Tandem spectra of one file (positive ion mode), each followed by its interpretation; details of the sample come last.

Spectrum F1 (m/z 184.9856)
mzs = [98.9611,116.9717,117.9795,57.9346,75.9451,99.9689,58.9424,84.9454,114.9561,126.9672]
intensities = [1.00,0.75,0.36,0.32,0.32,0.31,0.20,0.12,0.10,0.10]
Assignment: Likely inorganic or metal-containing ion. Elutes at 10.0 min.

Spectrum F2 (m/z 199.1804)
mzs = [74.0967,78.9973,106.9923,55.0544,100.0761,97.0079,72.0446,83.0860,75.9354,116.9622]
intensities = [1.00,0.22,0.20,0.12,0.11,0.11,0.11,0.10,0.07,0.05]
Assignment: Best ion formula, uncertain: C11H23N2O+. The call may need more than this one scan. Elutes at 10.1 min.
Chance of each structure for C11H22N2O [M+H]+: 3-cyclohexyl-1,1-diethylurea, CCN(CC)C(=O)NC1CCCCC1 (0.14); other (0.86)
Fragment ions: 55.0544 = C4H7+; 72.0446 = C3H6NO+; 74.0967 = C4H12N+; 83.0860 = C6H11+; 100.0761 = C5H10NO+ (C6H13N lost)

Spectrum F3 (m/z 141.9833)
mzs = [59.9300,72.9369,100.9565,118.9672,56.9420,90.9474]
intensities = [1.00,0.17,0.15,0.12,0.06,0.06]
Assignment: Likely inorganic or metal-containing ion. Elutes at 10.1 min.

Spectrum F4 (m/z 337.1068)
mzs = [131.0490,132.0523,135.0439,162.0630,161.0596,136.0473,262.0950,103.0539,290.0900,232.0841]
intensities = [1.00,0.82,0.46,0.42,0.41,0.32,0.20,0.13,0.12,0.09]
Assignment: Likely Hinokinin, O=C1OCC(Cc2ccc3c(c2)OCO3)C1Cc1ccc2c(c1)OCO2 (C20H18O6, [M+H-H2O]+). Elutes at 10.1 min.
Chance of each structure for C20H18O6 [M+H-H2O]+: Hinokinin, O=C1OCC(Cc2ccc3c(c2)OCO3)C1Cc1ccc2c(c1)OCO2 (0.72); other (0.28)
Fragment ions: 103.0539 = C8H7+; 131.0490 = C9H7O+; 135.0439 = C8H7O2+ methylenedioxybenzyl or methoxybenzoyl; 161.0596 = C10H9O2+

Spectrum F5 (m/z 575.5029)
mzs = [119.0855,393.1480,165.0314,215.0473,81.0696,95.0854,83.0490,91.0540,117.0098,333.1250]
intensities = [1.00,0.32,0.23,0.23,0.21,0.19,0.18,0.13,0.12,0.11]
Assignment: Low-mass fragments fit 119.0855 C9H11+, 95.0854 C7H11+, 91.0540 C7H7+, 83.0490 C5H7O+, 81.0696 C6H9+. Elutes at 10.4 min.

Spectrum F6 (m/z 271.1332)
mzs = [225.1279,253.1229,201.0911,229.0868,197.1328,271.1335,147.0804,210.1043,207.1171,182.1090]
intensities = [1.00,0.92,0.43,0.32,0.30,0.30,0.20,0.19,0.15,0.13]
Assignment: Ion C17H19O3+, likely [M+H]+ of C17H18O3; structure open. Elutes at 10.4 min.
Fragment ions: 147.0804 = C10H11O+; 182.1090 = C14H14+•; 197.1328 = C15H17+ (C2H2O3 lost); 201.0911 = C13H13O2+ (C4H6O lost); 207.1171 = C16H15+ (CH2O2 + H2O lost); 210.1043 = C15H14O+•; 225.1279 = C16H17O+ (CH2O2 lost); 271.1335 = C17H19O3+ (precursor)

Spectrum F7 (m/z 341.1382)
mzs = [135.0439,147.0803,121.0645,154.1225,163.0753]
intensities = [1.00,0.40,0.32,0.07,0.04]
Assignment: Ion C20H21O5+, likely [M+H]+ of C20H20O5; structure open. Elutes at 10.4 min.
Fragment ions: 121.0645 = C8H9O+; 135.0439 = C8H7O2+; 147.0803 = C10H11O+; 163.0753 = C10H11O2+

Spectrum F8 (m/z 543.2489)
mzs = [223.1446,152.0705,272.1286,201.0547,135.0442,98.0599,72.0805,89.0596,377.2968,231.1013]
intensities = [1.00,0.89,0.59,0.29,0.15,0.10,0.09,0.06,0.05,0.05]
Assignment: Best ion formula, uncertain: C32H35N2O6+. Likely class: Benzodioxoles. Elutes at 10.5 min.
Fragment ions: 72.0805 = C4H10N+; 98.0599 = C5H8NO+; 135.0442 = C8H7O2+; 152.0705 = C8H10NO2+; 201.0547 = C12H9O3+; 223.1446 = C12H19N2O2+; 231.1013 = C14H15O3+; 272.1286 = C16H18NO3+

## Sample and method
Organism or sample type: Piper
Acquired on: Orbitrap ID-X
Study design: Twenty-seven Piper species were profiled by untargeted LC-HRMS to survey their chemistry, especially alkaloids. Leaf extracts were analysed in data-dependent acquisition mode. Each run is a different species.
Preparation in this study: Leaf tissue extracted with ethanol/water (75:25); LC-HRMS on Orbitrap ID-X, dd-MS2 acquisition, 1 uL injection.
Extract: ethanol/water 75:25
Method: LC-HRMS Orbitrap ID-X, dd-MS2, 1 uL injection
Material: leaf
Study: Piper Plants LC-HRMS Screening
Tags: Piper, Plants, DDA Acquisition, Alkaloids
